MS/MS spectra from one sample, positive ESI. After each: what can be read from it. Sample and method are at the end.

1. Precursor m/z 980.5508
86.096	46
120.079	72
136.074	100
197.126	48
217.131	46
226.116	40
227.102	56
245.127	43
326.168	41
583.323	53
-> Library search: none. Formula: undetermined. By mass alone: 86.096 C5H12N+. Often a marker: 86.096 (leucine or isoleucine immonium); isomers are possible. RT 5.5 min.

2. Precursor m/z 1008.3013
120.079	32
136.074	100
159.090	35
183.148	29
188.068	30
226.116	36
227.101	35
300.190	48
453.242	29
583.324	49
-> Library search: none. Formula: undetermined. RT 5.5 min.

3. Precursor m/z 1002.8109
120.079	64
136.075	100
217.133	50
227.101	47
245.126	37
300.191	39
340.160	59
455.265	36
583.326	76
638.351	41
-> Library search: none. Formula: undetermined. RT 5.5 min.

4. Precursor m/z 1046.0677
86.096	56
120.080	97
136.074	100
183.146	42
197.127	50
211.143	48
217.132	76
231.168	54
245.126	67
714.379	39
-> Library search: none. Formula: undetermined. By mass alone: 86.096 C5H12N+. Often a marker: 86.096 (leucine or isoleucine immonium); isomers are possible. RT 5.5 min.

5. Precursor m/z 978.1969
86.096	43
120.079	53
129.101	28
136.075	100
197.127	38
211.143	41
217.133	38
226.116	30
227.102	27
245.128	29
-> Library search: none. Formula: undetermined. By mass alone: 86.096 C5H12N+. Often a marker: 86.096 (leucine or isoleucine immonium); isomers are possible. RT 5.5 min.

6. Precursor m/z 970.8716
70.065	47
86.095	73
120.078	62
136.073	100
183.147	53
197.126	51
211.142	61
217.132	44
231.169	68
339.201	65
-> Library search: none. Formula: undetermined. By mass alone: 86.095 C5H12N+, 70.065 C4H8N+. Often a marker: 86.095 (leucine or isoleucine immonium), 70.065 (proline immonium); isomers are possible. RT 5.6 min.

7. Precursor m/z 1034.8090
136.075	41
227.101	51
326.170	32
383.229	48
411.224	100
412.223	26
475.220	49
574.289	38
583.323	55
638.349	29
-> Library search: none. Formula: undetermined. RT 5.6 min.

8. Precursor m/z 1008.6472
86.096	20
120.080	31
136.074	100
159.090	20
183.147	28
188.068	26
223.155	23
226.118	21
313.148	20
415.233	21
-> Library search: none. Formula: undetermined. By mass alone: 120.080 C8H10N+, 86.096 C5H12N+. Often a marker: 120.080 (phenylalanine immonium), 86.096 (leucine or isoleucine immonium); isomers are possible. RT 5.6 min.

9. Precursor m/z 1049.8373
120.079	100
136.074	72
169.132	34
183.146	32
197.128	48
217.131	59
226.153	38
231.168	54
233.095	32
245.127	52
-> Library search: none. Formula: undetermined. RT 5.6 min.

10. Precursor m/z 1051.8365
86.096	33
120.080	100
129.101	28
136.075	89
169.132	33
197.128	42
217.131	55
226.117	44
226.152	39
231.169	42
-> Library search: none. Formula: undetermined. By mass alone: 120.080 C8H10N+, 86.096 C5H12N+. Often a marker: 120.080 (phenylalanine immonium), 86.096 (leucine or isoleucine immonium); isomers are possible. RT 5.7 min.

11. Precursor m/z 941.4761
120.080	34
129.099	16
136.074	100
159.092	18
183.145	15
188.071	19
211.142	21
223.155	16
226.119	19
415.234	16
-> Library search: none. Formula: undetermined. By mass alone: 120.080 C8H10N+. Often a marker: 120.080 (phenylalanine immonium); isomers are possible. RT 5.9 min.

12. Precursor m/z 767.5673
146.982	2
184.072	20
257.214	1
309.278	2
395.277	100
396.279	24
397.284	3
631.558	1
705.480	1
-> Tentative composition C42H80NaO10+. RT 8.9 min.

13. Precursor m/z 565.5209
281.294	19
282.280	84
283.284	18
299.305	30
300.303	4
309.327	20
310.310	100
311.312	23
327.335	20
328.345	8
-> Tentative composition C36H69O4+. This scan alone may not settle the call. Some main peaks are unassigned, so the spectrum may be mixed. RT 9.0 min.

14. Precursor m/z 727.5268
148.997	22	C4H6O4P+
263.236	21	C18H31O+
337.273	18	C21H37O3+
339.284	16	C21H39O3+
599.505	71
600.509	36
601.519	100	C39H69O4+ loss of C2H7O4P
602.523	47
603.533	33	C39H71O4+ loss of C2H5O4P
724.495	18
-> [M+H]+ of C41H75O8P; a weak lead is CCCCCC=CCC=CCCCCCCCC(=O)OC(COC(=O)CCCCCCCC=CCCCCCCCC)COP(=O)(O)OCC or something close to it. RT 9.8 min.
Ranked candidates for C41H75O8P [M+H]+: 0.59 CCCCCC=CCC=CCCCCCCCC(=O)OC(COC(=O)CCCCCCCC=CCCCCCCCC)COP(=O)(O)OCC; 0.04 CCCCCC=CCC=CCCCCCCCCCC(=O)OC(COC(=O)CCCCCCCC=CCCCCCC)COP(=O)(O)OCC; 0.37 not listed

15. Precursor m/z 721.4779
148.996	100	C2H7NaO4P+
573.490	21
575.509	21
577.514	17
595.469	28
596.477	12
597.483	28	C37H66NaO4+ loss of C2H5O4P
599.506	20
600.505	14
721.481	38	C39H71NaO8P+ precursor
-> Likely CCC=CCC=CCC=CCCCCCCCC(=O)OC(COC(=O)CCCCCCCCCCCCCCC)COP(=O)(O)OCC or a close isomer (C39H71O8P, [M+Na]+). Likely class: Glycerophospholipids. RT 10.2 min.
Ranked candidates for C39H71O8P [M+Na]+: 0.30 CCC=CCC=CCC=CCCCCCCCC(=O)OC(COC(=O)CCCCCCCCCCCCCCC)COP(=O)(O)OCC; 0.04 CCCC=CCC=CCCCCCCCC(=O)OC(COC(=O)CCCCCCCC=CCCCCCCCC)COP(=O)(O)OCC; 0.03 CCC=CCC=CCC=CCCCCCCCCCC(=O)OC(COC(=O)CCCCCCCCCCCCC)COP(=O)(O)OCC; 0.63 not listed

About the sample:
Source given for the study: food metagenome
Instrument: maXis
Extract: ethanol-water (19:1)
Material: Parmiggiano Reggiano DOP
Method: C18 reverse phase UHPLC, maXis Impact HD, ESI positive, LC-MS/MS
Dataset: GFOP - Food - Italy - Italy plate1
MassIVE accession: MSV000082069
